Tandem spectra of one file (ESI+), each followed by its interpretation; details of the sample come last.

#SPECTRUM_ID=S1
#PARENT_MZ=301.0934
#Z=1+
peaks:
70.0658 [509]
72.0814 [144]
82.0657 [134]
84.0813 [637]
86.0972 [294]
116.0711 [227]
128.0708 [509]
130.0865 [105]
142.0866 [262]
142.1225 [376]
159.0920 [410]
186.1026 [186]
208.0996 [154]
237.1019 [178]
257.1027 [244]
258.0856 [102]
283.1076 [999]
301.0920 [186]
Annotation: Best ion formula, uncertain: C14H13N4O4+. This spectrum alone may not be enough to confirm it. RT = 2.5 min

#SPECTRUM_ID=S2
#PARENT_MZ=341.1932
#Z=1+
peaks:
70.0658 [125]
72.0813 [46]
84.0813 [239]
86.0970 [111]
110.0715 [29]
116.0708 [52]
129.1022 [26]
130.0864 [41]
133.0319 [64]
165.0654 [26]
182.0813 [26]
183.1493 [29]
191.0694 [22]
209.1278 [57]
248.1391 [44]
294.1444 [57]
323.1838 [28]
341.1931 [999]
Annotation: Losses from the precursor: H2O to 323.1838. Ranked ion formulas (unconfirmed): C14H25N6O4+ 0.72. If right, neutral C14H24N6O4, [M+H]+. Under C14H25N6O4+: fragments: 323.1838 C14H23N6O3+, 248.1391 C13H18N3O2+, 183.1493 C10H19N2O+, 182.0813 C9H12NO3+, 165.0654 C8H9N2O2+, 130.0864 C6H12NO2+, 129.1022 C6H13N2O+, 116.0708 C5H10NO2+, 110.0715 C5H8N3+, 86.0970 C5H12N+, 84.0813 C5H10N+, 72.0813 C4H10N+, 70.0658 C4H8N+. RT = 2.8 min

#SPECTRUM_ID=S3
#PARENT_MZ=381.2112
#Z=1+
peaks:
70.0659 [307] [C4H8N+]
72.0815 [194] [C4H10N+]
84.0813 [999] [C5H10N+]
86.0968 [244] [C5H12N+]
110.0716 [165] [C5H8N3+]
116.0709 [107] [C5H10NO2+]
120.0803 [76] [C8H10N+]
130.0863 [223] [C6H12NO2+]
147.1127 [141] [C6H15N2O2+]
169.0584 [178] [C5H10N2NaO3+]
179.0434 [145] [C6H8N2NaO3+]
207.0649 [222]
217.0649 [127]
250.1162 [141] [C10H17N3NaO3+]
268.1267 [757] [C10H19N3NaO4+]
269.1305 [66]
363.1581 [101]
381.2107 [445] [C16H30N4NaO5+ precursor]
Annotation: C16H30N4NaO5+; most likely C16H30N4O5 as [M+Na]+. No structure assigned. Another ion of the same compound would help confirm this. Estimated probability 0.75. RT = 2.3 min

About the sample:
Species: Rattus norvegicus
MS platform: Q Exactive
Treatment: control diet
Strain: Sprague Dawley
Latitude and longitude as deposited: 42.06 N, 87.67 W
Material: feces
Method: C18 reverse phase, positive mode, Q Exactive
Time: time point 1
Extract: methanol-water methanol-water (1:1)
Dataset: ONR Primary - Stool and Plasma
Keywords: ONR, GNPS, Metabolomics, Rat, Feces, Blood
